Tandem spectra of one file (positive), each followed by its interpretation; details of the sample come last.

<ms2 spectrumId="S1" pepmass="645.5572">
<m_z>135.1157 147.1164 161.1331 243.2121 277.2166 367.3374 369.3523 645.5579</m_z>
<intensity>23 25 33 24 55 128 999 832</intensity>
<annotation>"" "" "" "" "C18H29O2+" "C27H43+" "C27H45+" "C45H73O2+ precursor"</annotation>
</ms2>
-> Tentatively the lipid CE 18:4 (C45H72O2, [M+H]+). (p = 0.60). Retention 9.0 min.

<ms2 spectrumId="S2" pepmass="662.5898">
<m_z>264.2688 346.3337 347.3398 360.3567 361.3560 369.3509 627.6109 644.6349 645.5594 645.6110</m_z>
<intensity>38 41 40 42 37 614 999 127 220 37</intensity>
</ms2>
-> Composition C45H76NO2+; not identified further. Retention 9.0 min.

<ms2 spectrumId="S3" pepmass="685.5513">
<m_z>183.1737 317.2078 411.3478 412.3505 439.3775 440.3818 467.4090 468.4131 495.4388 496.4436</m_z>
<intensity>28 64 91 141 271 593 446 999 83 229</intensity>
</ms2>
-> Composition C45H74NaO3+; not identified further. This ion alone may not settle the call. Some main peaks are unassigned, so the spectrum may be mixed. Retention 9.1 min.

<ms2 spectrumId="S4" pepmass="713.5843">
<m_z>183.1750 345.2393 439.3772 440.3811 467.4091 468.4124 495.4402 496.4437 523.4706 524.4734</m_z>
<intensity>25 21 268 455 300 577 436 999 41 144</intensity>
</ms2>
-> Best ion formula, uncertain: C47H78NaO3+. This ion alone may not settle the call. Some main peaks are unassigned, so the spectrum may be mixed. Retention 9.4 min.

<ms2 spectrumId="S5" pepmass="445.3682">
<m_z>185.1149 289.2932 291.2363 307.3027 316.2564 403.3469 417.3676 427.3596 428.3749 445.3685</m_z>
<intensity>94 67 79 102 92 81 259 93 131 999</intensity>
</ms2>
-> Precursor loses H2O to 427.3596. Retention 9.1 min.

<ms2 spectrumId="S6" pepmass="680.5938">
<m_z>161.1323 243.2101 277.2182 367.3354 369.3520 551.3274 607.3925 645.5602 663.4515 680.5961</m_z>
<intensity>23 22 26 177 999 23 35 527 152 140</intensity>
<annotation>"" "" "" "C27H43+" "C27H45+" "" "" "C45H73O2+ loss of H2O + NH3" "" "C45H78NO3+ precursor"</annotation>
</ms2>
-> Ion C45H78NO3+, likely [M+NH4]+ of C45H74O3; structure open. Class: Steroids and steroid derivatives. (p = 0.99). Retention 9.1 min.

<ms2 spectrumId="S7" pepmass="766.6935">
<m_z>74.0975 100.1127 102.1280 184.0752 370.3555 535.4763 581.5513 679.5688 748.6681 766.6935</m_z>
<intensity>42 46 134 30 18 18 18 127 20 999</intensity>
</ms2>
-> Low-mass fragments fit 102.1280 C6H16N+, 100.1127 C6H14N+. Retention 9.1 min.

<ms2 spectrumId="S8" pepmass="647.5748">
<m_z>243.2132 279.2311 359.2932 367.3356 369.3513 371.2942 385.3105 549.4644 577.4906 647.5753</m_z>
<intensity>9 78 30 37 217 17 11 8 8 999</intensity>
<annotation>"" "C18H31O2+" "C24H39O2+" "C27H43+" "C27H45+" "C25H39O2+" "C26H41O2+" "" "" "C45H75O2+ precursor"</annotation>
</ms2>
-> Tentatively the lipid CE 18:3 (C45H74O2, [M+H]+). (p = 0.51). Retention 9.3 min.

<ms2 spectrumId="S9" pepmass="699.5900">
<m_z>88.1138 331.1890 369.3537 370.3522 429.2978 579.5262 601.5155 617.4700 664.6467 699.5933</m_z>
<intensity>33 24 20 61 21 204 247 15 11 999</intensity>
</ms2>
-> Reads as inorganic or metal-containing ion. (p = 0.80). Retention 9.1 min.

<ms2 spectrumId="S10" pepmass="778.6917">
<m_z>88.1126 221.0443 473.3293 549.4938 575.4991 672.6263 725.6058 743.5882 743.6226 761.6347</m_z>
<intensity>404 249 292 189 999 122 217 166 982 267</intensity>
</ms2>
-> Best ion formula, uncertain: C48H92NO6+. This scan alone may not settle the call. Retention 8.9 min.

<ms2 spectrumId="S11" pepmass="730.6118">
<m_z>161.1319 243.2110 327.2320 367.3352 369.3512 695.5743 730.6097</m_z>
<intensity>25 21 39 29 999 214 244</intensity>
<annotation>"" "" "" "" "C27H45+" "C49H75O2+ loss of H2O + NH3" "C49H80NO3+ precursor"</annotation>
</ms2>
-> Likely the lipid CE 22:6;O (C49H76O3, [M+NH4]+). (p = 0.85). Retention 9.1 min.

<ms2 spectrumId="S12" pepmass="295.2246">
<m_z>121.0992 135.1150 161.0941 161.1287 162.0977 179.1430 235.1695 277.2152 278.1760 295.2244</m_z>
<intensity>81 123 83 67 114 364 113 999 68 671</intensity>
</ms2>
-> Precursor loses H2O to 277.2152. Tentative formulas, best first: C18H31O3+, score 0.82. If right, neutral C18H30O3, [M+H]+. If C18H31O3+: peaks explained: 277.2152 C18H29O2+, 235.1695 C15H23O2+, 179.1430 C12H19O+. Retention 9.4 min.

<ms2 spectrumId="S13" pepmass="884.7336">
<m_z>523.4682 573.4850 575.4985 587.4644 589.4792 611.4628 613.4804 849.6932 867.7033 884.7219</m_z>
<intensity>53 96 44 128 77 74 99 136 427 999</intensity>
<annotation>"" "C37H65O4+" "" "C37H63O5+" "C37H65O5+" "" "C39H65O5+" "C55H93O6+ loss of H2O + NH3" "C55H95O7+ loss of NH3" ""</annotation>
</ms2>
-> Ion C55H98NO7+, likely [M+NH4]+ of C55H94O7; structure open. Class: Glycerolipids. (p = 0.96). Retention 8.9 min.

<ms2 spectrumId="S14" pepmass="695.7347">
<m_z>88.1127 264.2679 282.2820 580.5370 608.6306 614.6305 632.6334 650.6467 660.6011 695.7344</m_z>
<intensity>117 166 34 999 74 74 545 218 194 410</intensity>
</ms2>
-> Reads as inorganic or metal-containing ion. (p = 0.80). Retention 8.9 min.

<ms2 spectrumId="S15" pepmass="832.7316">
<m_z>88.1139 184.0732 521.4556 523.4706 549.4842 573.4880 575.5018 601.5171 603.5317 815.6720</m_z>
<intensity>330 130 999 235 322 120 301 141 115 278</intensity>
<annotation>"" "C9H12O4+•" "C33H61O4+" "C33H63O4+" "C35H65O4+" "C37H65O4+" "C37H67O4+" "C39H69O4+" "C39H71O4+" ""</annotation>
</ms2>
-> Ion C52H98NO6+, likely [M+NH4]+ of C52H94O6; structure open. This scan alone may not settle the call. (p = 0.84). Retention 9.4 min.

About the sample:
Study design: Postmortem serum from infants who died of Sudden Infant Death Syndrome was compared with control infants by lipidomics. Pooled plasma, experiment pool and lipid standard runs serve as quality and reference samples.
Method: positive mode
Run type: pooled QC
Title: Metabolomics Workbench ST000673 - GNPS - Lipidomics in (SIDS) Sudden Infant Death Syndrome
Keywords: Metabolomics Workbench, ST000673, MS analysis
